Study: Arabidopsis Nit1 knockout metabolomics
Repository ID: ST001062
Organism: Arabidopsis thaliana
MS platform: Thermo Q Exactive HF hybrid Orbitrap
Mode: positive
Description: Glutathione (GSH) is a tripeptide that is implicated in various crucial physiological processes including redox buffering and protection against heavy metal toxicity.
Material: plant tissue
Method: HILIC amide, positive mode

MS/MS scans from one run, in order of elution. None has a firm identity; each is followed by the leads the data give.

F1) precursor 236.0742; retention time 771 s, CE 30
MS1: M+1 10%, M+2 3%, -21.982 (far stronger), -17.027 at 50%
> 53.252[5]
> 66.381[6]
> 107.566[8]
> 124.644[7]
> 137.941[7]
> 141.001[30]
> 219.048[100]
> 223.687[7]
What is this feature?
Ion formula C12H14NO2S+; adduct and structure open. Estimated probability 0.94.
Peaks:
- 141.001 C6H5O2S+ loss of C6H9N
- 219.048 C12H11O2S+ loss of NH3

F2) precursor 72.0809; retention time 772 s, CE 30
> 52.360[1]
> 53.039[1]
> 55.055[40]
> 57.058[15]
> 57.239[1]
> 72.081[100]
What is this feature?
Ion formula C4H10N+; adduct and structure open. May be an in-source fragment. Estimated probability 1.00.
Peaks:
- 55.055 C4H7+ loss of NH3
- 72.081 C4H10N+ precursor

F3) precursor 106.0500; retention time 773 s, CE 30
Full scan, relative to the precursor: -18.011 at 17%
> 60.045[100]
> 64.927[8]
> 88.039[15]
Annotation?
Tentatively SERINE, NC(CO)C(=O)O (C3H7NO3, [M+H]+). Class: Carboxylic acids and derivatives. Estimated probability 0.62.
Peaks:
- 60.045 C2H6NO+ loss of CH2O2
- 88.039 C3H6NO2+ loss of H2O
Possible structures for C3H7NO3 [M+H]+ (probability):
- SERINE, NC(CO)C(=O)O 0.62
- other 0.38

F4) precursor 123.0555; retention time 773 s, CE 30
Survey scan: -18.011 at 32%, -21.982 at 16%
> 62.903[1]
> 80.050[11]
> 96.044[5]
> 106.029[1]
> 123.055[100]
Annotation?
Likely Nicotinamide, NC(=O)c1cccnc1 (C6H6N2O, [M+H]+). Estimated probability 0.75.
Peaks:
- 80.050 C5H6N+ loss of HNCO
- 96.044 C5H6NO+ loss of HCN
- 106.029 C6H4NO+ loss of NH3
- 123.055 C6H7N2O+ precursor
Possible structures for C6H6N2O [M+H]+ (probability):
- Nicotinamide, NC(=O)c1cccnc1 0.75
- other 0.25

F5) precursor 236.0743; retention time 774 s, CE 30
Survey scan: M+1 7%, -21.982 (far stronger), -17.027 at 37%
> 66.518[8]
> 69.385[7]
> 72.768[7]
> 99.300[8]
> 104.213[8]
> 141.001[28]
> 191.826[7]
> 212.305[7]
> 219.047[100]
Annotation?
Ion formula C12H14NO2S+; adduct and structure open. Estimated probability 0.92.
Peaks:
- 141.001 C6H5O2S+ loss of C6H9N
- 219.047 C12H11O2S+ loss of NH3

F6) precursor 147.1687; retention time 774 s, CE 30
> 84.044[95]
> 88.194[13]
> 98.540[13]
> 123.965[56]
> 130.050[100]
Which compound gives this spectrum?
Ion formula C7H20N3+; adduct and structure open. The selected precursor is its M+1 isotope peak. The spectrum may be mixed.

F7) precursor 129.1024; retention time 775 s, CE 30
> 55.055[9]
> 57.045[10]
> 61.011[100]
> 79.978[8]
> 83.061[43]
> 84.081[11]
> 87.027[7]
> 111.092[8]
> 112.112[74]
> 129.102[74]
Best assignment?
Likely formula C6H12N2O ([M+H]+, ion C6H13N2O+). Much of the strong signal is not assigned to this ion. The spectrum may be mixed.

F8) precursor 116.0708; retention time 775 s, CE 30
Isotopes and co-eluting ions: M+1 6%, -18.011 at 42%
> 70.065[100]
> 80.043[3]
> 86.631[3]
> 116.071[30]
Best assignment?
Likely formula C5H9NO2 ([M+H]+, ion C5H10NO2+). This scan alone may not settle the call. Estimated probability 0.73.
Peaks:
- 70.065 C4H8N+ loss of CH2O2
- 116.071 C5H10NO2+ precursor
Possible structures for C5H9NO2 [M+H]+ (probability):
- Proline, O=C(O)C1CCCN1 0.32
- other 0.68

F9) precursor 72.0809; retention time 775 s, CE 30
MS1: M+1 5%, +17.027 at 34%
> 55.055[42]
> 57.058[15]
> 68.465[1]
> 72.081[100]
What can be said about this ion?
Ion formula C4H10N+; adduct and structure open. May be an in-source fragment. Estimated probability 1.00.
Peaks:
- 55.055 C4H7+ loss of NH3
- 72.081 C4H10N+ precursor

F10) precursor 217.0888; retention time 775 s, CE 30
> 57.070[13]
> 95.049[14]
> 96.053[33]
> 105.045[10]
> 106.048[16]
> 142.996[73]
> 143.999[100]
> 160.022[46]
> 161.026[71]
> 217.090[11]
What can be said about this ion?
Likely magnesium adduct ion: MgC4H16N3O4Na+. Estimated probability 0.55.

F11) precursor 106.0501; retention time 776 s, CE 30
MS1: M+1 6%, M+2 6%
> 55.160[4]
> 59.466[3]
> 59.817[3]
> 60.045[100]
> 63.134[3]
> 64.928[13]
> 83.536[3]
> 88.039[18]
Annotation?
Tentatively SERINE, NC(CO)C(=O)O (C3H7NO3, [M+H]+). Estimated probability 0.62.
Peaks:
- 60.045 C2H6NO+ loss of CH2O2
- 88.039 C3H6NO2+ loss of H2O
Possible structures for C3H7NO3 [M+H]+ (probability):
- SERINE, NC(CO)C(=O)O 0.62
- other 0.38

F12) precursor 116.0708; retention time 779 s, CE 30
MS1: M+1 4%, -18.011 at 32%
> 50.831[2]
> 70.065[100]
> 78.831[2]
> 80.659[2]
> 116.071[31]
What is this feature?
Proline, O=C(O)C1CCCN1; C5H9NO2, [M+H]+. No standard was run. Class: Carboxylic acids and derivatives. This scan alone may not settle the call. Estimated probability 0.90.
Peaks:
- 70.065 C4H8N+ pyrrolinium (proline/pyrrolidine immonium)
- 116.071 C5H10NO2+ precursor
Possible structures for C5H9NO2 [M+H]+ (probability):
- Proline, O=C(O)C1CCCN1 0.90
- other 0.10

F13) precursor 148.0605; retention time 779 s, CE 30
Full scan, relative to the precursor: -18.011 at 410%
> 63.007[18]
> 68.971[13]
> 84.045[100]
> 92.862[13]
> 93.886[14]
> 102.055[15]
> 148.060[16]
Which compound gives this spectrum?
Likely glutamic acid, NC(CCC(=O)O)C(=O)O (C5H9NO4, [M+H]+). This scan alone may not settle the call. Estimated probability 0.88.
Peaks:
- 63.007 CH3O3+ loss of C4H7NO
- 84.045 C4H6NO+ loss of CH2O2 + H2O
- 102.055 C4H8NO2+ loss of CH2O2
- 148.060 C5H10NO4+ precursor
Possible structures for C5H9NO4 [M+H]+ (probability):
- glutamic acid, NC(CCC(=O)O)C(=O)O 0.88
- other 0.12

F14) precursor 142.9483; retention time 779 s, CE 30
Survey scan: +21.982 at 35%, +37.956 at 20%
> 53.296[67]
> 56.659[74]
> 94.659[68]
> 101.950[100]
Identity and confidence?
Likely inorganic or metal-containing ion. This scan alone may not settle the call. Estimated probability 0.78.

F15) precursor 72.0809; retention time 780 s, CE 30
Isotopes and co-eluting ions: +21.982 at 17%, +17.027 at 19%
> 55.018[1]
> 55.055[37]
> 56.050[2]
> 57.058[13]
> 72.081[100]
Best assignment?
Ion formula probably C4H10N+. May be an in-source fragment. Estimated probability 0.87.
Peaks:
- 55.055 C4H7+ loss of NH3
- 56.050 C3H6N+ loss of CH4
- 72.081 C4H10N+ precursor

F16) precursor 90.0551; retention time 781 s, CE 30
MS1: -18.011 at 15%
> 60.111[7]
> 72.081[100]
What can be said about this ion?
Ion formula C3H8NO2+; adduct and structure open. This scan alone may not settle the call. Much of the strong signal is not assigned to this ion.

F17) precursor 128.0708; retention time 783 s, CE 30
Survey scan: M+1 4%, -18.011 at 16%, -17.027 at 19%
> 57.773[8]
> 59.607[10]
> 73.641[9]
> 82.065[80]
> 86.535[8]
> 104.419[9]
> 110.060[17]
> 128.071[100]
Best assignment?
Ion formula C6H10NO2+; adduct and structure open. This scan alone may not settle the call. Estimated probability 0.96.
Peaks:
- 82.065 C5H8N+ loss of CH2O2
- 110.060 C6H8NO+ loss of H2O
- 128.071 C6H10NO2+ precursor

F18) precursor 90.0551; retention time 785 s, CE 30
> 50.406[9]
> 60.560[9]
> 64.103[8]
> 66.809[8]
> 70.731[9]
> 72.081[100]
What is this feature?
Ion formula C3H8NO2+; adduct and structure open. This scan alone may not settle the call. Much of the strong signal is not assigned to this ion.

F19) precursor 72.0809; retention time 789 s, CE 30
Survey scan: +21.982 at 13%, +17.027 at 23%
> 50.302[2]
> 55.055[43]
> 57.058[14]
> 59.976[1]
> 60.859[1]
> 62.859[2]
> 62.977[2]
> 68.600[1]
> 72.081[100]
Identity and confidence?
Ion formula C4H10N+; adduct and structure open. May be an in-source fragment. Estimated probability 1.00.
Peaks:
- 55.055 C4H7+ loss of NH3
- 72.081 C4H10N+ precursor

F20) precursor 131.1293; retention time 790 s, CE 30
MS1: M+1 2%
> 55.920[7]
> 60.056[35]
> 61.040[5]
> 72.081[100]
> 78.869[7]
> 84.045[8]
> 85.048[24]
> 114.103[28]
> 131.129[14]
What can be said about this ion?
Tentatively Agmatine, N=C(N)NCCCCN (C5H14N4, [M+H]+). Estimated probability 0.69.
Peaks:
- 72.081 C4H10N+ loss of CH5N3
- 114.103 C5H12N3+ loss of NH3
- 131.129 C5H15N4+ precursor
Possible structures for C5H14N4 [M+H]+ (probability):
- Agmatine, N=C(N)NCCCCN 0.69
- other 0.31

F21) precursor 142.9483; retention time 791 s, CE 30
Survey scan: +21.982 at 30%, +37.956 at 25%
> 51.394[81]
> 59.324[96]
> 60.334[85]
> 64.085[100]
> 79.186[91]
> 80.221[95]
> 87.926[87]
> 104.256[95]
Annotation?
Likely inorganic or metal-containing ion. This scan alone may not settle the call. Estimated probability 0.78.

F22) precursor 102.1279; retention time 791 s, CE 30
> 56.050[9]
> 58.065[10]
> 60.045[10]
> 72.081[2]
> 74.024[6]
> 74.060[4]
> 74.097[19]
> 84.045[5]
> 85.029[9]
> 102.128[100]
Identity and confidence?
Tentatively Triethylamine, CCN(CC)CC (C6H15N, [M+H]+). The spectrum may be mixed.

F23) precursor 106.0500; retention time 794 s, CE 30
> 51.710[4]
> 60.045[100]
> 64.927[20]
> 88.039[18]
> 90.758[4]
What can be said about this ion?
Tentatively SERINE, NC(CO)C(=O)O (C3H7NO3, [M+H]+). Estimated probability 0.62.
Peaks:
- 60.045 C2H6NO+ loss of CH2O2
- 88.039 C3H6NO2+ loss of H2O
Possible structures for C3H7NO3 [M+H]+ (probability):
- SERINE, NC(CO)C(=O)O 0.62
- other 0.38

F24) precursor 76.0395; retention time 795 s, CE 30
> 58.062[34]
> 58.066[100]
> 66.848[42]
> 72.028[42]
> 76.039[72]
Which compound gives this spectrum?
Ion formula probably C2H6NO2+. Much of the strong signal is not assigned to this ion.

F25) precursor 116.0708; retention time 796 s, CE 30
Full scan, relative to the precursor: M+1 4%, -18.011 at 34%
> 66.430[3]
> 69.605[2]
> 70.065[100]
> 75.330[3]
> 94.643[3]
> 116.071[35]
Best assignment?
Likely formula C5H9NO2 ([M+H]+, ion C5H10NO2+). This scan alone may not settle the call. Estimated probability 0.73.
Peaks:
- 70.065 C4H8N+ loss of CH2O2
- 116.071 C5H10NO2+ precursor
Possible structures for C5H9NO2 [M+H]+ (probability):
- Proline, O=C(O)C1CCCN1 0.32
- other 0.68

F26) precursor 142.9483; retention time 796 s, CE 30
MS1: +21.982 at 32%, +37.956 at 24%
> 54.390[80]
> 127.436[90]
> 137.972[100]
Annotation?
Likely inorganic or metal-containing ion. This scan alone may not settle the call. Estimated probability 0.78.

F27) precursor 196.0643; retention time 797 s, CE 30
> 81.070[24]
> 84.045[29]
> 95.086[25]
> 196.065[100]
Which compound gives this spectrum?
Likely MES, O=S(=O)(O)CCN1CCOCC1 (C6H13NO4S, [M+H]+). This scan alone may not settle the call. Estimated probability 0.88. The spectrum may be mixed.
Peaks:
- 81.070 C6H9+
- 84.045 C4H6NO+
- 196.065 C6H14NO4S+ precursor
Possible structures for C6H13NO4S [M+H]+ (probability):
- MES, O=S(=O)(O)CCN1CCOCC1 0.88
- other 0.12

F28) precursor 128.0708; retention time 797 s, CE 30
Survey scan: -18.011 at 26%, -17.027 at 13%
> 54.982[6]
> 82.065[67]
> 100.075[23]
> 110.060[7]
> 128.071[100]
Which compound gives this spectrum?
Likely formula C6H9NO2 ([M+H]+, ion C6H10NO2+). Estimated probability 0.86.
Peaks:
- 82.065 C5H8N+ loss of CH2O2
- 100.075 C5H10NO+ loss of CO
- 110.060 C6H8NO+ loss of H2O
- 128.071 C6H10NO2+ precursor

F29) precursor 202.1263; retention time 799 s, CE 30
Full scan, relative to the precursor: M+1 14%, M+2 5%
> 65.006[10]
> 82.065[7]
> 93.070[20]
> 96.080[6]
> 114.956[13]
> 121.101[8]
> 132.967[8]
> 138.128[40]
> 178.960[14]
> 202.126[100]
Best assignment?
Likely 9-methanesulfinylnonanenitrile, C[S+]([O-])CCCCCCCCC#N (C10H19NOS, [M+H]+). Estimated probability 0.78.
Peaks:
- 65.006 CH5OS+
- 82.065 C5H8N+
- 93.070 C7H9+
- 96.080 C6H10N+
- 121.101 C9H13+ loss of CH7NOS
- 138.128 C9H16N+ loss of CH4OS
- 202.126 C10H20NOS+ precursor
Possible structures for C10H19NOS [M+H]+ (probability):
- 9-methanesulfinylnonanenitrile, C[S+]([O-])CCCCCCCCC#N 0.78
- other 0.22

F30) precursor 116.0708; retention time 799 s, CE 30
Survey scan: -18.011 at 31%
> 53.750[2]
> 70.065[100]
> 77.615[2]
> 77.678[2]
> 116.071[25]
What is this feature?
Likely formula C5H9NO2 ([M+H]+, ion C5H10NO2+). This scan alone may not settle the call. Estimated probability 0.73.
Peaks:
- 70.065 C4H8N+ loss of CH2O2
- 116.071 C5H10NO2+ precursor
Possible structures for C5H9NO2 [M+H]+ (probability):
- Proline, O=C(O)C1CCCN1 0.32
- other 0.68

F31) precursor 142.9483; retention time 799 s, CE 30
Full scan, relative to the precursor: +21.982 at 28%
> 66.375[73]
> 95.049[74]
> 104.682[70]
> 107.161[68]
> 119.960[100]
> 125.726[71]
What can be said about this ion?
Likely inorganic or metal-containing ion. This scan alone may not settle the call. Estimated probability 0.78.

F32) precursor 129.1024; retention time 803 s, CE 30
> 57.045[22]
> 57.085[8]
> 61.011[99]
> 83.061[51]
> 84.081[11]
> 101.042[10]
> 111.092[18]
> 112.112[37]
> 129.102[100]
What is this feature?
Likely formula C6H12N2O ([M+H]+, ion C6H13N2O+). The spectrum may be mixed.

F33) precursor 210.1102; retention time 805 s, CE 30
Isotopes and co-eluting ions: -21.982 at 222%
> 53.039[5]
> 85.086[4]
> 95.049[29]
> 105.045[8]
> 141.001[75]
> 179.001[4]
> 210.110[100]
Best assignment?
Ion formula C9H17NNaO3+; adduct and structure open. Another ion of the same compound would help confirm this.

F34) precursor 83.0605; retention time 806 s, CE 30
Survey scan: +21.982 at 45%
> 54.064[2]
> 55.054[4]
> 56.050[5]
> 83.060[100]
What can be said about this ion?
Ion formula C4H7N2+; adduct and structure open. This scan alone may not settle the call.
